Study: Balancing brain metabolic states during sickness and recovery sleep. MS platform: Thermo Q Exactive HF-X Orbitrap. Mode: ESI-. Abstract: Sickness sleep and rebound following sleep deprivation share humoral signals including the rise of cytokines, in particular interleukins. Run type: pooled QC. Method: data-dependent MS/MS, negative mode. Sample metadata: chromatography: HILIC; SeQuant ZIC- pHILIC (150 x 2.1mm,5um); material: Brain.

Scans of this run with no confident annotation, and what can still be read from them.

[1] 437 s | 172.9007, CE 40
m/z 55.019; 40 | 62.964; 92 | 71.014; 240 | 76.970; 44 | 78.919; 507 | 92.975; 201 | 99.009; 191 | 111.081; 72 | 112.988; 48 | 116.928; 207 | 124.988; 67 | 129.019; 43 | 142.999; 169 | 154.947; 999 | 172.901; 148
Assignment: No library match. No formula scored well. The spectrum may be mixed.

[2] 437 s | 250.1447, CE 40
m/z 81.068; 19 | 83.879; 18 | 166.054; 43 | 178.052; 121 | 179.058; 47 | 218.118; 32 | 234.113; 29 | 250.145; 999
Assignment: C14H20NO3-; most likely C14H21NO3 as [M-H]-. No structure assigned.
Peak formulas, by exact mass: 250.145 C14H20NO3- precursor | 234.113 C13H16NO3- | 218.118 C13H16NO2- | 179.058 C9H9NO3-• | 178.052 C9H8NO3-

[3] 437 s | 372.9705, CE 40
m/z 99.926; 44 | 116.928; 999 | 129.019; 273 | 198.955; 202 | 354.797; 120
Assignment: Reads as inorganic or metal-containing ion.

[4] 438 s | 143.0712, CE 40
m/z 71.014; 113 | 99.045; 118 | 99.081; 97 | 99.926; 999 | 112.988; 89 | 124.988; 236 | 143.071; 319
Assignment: Best ion formula, uncertain: C7H11O3-. The spectrum may be mixed.

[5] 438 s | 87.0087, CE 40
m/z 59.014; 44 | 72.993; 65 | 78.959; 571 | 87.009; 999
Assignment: C3H3O3-; most likely C3H4O3 as [M-H]-. No structure assigned. The spectrum may be mixed.

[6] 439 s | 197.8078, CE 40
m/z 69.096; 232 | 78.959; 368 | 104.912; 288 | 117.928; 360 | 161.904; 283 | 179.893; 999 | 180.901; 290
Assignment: Reads as inorganic or metal-containing ion.

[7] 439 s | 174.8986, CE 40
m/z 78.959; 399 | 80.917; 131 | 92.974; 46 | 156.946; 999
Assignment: Reads as inorganic or metal-containing ion. The spectrum may be mixed.

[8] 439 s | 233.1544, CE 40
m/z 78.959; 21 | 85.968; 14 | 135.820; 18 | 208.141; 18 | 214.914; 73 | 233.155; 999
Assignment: Best ion formula, uncertain: C15H21O2-.

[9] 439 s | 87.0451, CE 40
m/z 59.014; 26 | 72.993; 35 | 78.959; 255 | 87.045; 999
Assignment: C4H7O2-; most likely C4H8O2 as [M-H]-. No structure assigned.

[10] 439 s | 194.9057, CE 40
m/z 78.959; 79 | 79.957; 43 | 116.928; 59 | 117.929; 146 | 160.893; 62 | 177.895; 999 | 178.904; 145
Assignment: Reads as inorganic or metal-containing ion.

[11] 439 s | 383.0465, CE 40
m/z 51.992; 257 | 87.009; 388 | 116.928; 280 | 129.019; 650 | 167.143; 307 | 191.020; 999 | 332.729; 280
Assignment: Best ion formula, uncertain: C12H15O14-.
Peak formulas, by exact mass: 191.020 C6H7O7- | 129.019 C5H5O4- | 87.009 C3H3O3-

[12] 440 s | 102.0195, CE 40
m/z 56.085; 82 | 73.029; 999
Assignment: Best ion formula, uncertain: C3H4NO3-. This scan alone may not settle the call. The spectrum may be mixed.

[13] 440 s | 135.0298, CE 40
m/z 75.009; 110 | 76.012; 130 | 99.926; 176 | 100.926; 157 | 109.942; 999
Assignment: Best ion formula, uncertain: C4H7O5-. Some main peaks are unassigned, so the spectrum may be mixed.

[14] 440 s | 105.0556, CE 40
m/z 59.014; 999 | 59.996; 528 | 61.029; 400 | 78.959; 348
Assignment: Tentatively Diethylene glycol, OCCOCCO or a related isomer (C4H10O3, [M-H]-).
Peak formulas, by exact mass: 61.029 C2H5O2- | 59.014 C2H3O2-
Possible structures for C4H10O3 [M-H]- (probability): 0.50 Diethylene glycol, OCCOCCO | 0.50 not listed

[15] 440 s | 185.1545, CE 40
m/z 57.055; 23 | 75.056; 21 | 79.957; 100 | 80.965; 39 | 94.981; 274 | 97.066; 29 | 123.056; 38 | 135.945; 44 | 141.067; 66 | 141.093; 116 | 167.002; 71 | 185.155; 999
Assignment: Composition C11H21O2-; not identified further. The spectrum may be mixed.
